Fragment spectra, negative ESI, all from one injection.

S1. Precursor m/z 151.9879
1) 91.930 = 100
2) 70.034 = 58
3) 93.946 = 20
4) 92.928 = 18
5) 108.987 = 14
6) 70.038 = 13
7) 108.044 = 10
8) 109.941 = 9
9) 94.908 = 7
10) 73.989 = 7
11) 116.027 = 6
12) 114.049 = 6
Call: Likely inorganic or metal-containing ion. Confidence 0.80. Retention time: 1.8 min. CE 21.5.

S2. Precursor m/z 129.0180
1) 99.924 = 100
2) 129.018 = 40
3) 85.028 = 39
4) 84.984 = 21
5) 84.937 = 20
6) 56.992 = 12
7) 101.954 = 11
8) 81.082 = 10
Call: Likely inorganic or metal-containing ion. Confidence 0.80. The spectrum may be mixed. Retention time: 1.8 min. CE 21.5.

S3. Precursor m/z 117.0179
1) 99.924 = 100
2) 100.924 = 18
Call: Likely inorganic or metal-containing ion. This scan alone may not settle the call. Confidence 0.78. The spectrum may be mixed. Retention time: 1.8 min. CE 21.5.

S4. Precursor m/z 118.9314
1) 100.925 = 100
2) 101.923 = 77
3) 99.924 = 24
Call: Likely inorganic or metal-containing ion. Confidence 0.80. The spectrum may be mixed. Retention time: 1.8 min. CE 21.5.

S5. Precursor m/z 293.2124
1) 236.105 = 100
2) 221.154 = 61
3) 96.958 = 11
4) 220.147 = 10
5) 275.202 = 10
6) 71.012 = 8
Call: Ion formula probably C18H29O3-. Another ion of the same compound would help confirm this. The spectrum may be mixed. Retention time: 1.8 min. CE 21.5.

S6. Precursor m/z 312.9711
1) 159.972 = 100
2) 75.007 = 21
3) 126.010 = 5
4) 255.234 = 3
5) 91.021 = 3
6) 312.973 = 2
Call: [M-H]- of C13H9Cl3N2O; best candidate, uncertain: Triclocarban, O=C(Nc1ccc(Cl)cc1)Nc1ccc(Cl)c(Cl)c1. Another ion of the same compound would help confirm this. Confidence 0.58. The spectrum may be mixed. Retention time: 1.8 min. CE 21.5.
Fragment ions: 159.972 C6H4Cl2N- (loss of C7H4ClNO); 312.973 C13H8Cl3N2O- precursor

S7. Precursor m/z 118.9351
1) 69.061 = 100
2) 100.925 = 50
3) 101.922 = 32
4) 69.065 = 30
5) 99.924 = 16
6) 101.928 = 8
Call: Likely inorganic or metal-containing ion. This scan alone may not settle the call. Confidence 0.78. The spectrum may be mixed. Retention time: 1.8 min. CE 21.5.

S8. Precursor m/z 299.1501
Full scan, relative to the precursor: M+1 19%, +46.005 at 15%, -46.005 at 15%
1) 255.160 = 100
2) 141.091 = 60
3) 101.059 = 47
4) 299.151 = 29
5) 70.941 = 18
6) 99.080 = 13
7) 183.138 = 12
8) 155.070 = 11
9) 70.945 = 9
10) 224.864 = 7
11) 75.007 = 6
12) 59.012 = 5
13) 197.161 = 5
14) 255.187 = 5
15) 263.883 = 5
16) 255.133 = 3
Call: Ion formula probably C15H23O6-. Retention time: 1.8 min. CE 21.5.

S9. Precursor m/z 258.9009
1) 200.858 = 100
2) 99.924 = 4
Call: Likely inorganic or metal-containing ion. This scan alone may not settle the call. Confidence 0.78. Retention time: 1.8 min. CE 21.5.

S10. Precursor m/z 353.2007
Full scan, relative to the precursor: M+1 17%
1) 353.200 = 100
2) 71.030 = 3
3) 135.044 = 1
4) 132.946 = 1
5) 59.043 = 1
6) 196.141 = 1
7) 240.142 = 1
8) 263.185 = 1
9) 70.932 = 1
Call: Ion formula probably C16H33O6S-. Another ion of the same compound would help confirm this. Retention time: 1.8 min. CE 21.5.

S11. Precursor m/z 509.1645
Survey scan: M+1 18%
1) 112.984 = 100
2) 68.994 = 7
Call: Ion formula probably C22H30NaO12-. Another ion of the same compound would help confirm this. Retention time: 1.8 min. CE 21.5.

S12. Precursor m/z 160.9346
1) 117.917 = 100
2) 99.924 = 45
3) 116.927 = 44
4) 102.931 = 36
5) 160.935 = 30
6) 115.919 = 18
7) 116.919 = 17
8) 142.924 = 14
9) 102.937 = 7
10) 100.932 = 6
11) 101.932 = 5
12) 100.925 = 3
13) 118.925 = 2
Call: Likely inorganic or metal-containing ion. Confidence 0.80. The spectrum may be mixed. Retention time: 1.8 min. CE 21.5.

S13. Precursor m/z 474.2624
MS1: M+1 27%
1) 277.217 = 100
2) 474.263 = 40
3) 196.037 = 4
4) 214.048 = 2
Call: Likely the lipid LPE 18:3 (C23H42NO7P, [M-H]-). Confidence 0.87. Retention time: 1.8 min. CE 21.5.
Fragment ions: 196.037 C5H11NO5P-; 277.217 C18H29O2- (loss of C5H12NO5P); 474.263 C23H41NO7P- precursor

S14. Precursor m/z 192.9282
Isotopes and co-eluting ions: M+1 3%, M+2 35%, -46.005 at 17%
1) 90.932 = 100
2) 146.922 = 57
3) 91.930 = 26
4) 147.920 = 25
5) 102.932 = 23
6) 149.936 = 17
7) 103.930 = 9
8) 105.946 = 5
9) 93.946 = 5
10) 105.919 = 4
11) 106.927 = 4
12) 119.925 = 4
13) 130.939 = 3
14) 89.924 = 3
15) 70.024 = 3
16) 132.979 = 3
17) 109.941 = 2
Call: Likely inorganic or metal-containing ion. Confidence 0.80. Retention time: 1.8 min. CE 21.5.

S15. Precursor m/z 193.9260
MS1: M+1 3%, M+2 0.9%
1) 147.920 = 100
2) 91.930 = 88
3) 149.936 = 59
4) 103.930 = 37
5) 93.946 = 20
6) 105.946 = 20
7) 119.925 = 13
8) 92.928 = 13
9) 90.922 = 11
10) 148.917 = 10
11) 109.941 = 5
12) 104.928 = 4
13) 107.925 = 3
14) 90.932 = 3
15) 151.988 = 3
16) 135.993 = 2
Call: Likely inorganic or metal-containing ion. Confidence 0.80. Retention time: 1.8 min. CE 21.5.

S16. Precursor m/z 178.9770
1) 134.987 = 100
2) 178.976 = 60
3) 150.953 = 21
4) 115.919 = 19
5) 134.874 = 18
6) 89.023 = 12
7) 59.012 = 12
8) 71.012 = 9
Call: Likely inorganic or metal-containing ion. Confidence 0.80. The spectrum may be mixed. Retention time: 1.8 min. CE 21.5.

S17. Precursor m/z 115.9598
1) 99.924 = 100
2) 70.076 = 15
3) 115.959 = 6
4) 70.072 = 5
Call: Likely inorganic or metal-containing ion. This scan alone may not settle the call. Confidence 0.78. The spectrum may be mixed. Retention time: 1.8 min. CE 21.5.

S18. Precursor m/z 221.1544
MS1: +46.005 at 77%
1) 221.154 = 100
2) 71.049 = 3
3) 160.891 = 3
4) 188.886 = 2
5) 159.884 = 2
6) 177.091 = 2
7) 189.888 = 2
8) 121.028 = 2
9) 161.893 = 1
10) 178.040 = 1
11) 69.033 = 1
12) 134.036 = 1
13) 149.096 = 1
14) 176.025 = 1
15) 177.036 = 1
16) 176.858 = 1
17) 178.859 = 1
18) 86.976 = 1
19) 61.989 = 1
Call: Ion formula probably C14H21O2-. This scan alone may not settle the call. Retention time: 1.8 min. CE 21.5.

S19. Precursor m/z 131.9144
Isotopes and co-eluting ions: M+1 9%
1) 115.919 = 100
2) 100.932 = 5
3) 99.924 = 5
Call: Likely inorganic or metal-containing ion. This scan alone may not settle the call. Confidence 0.78. Retention time: 1.8 min. CE 21.5.

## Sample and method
Source: Solanum lycopersicum
Mass spectrometer: Thermo Q Exactive Plus Orbitrap
Preparation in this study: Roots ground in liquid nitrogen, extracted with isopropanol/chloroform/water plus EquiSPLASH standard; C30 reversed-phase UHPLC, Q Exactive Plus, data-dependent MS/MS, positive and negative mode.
Treatment: hypoxia (48 h waterlogging)
Method: C30 reversed phase, negative mode
Material: roots
Strain: Moneymaker
Extract: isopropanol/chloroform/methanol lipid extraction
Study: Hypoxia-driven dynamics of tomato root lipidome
